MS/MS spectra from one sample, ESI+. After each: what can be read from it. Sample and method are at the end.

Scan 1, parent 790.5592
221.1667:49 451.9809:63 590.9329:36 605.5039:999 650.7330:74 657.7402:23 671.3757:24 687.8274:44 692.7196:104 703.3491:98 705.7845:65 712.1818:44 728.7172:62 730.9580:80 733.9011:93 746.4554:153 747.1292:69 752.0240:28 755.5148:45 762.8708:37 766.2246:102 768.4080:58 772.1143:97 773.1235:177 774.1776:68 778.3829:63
Tentative composition C42H81NO10P+. Likely class: Glycerophospholipids. Confidence 0.57. Observed at 0.7 min.
Annotated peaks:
  605.5039 C38H70O3P+

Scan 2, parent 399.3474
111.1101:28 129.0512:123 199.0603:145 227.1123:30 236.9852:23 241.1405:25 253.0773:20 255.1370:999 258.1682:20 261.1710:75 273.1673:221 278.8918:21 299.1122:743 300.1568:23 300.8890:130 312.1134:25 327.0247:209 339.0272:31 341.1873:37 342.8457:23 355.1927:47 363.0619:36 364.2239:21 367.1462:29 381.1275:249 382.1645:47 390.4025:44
Ion formula C24H47O4+; adduct and structure open. A better scan would help confirm this. Much of the strong signal is not assigned to this ion. Observed at 2.6 min.

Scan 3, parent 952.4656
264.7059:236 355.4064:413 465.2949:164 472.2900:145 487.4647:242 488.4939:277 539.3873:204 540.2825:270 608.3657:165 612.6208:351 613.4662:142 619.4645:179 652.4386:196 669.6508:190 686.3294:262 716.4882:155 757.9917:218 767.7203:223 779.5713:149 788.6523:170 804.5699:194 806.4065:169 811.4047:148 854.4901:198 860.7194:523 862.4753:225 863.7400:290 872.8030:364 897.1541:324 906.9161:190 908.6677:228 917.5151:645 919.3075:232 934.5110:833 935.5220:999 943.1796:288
Neutral losses: H3PO4 to 854.4901, C6H10O4 to 806.4065. No confident formula. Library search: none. Observed at 2.8 min.

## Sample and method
Organism: Homo sapiens
Acquired on: LTQ Orbitrap Velos
Study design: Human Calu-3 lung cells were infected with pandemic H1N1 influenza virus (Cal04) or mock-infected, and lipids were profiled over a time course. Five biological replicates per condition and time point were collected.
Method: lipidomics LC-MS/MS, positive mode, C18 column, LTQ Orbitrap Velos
Time: 7 h
Treatment: mock infection
Extract: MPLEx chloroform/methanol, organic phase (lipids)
Material: cultured lung cells, lipid extract
Strain: Calu-3
Project: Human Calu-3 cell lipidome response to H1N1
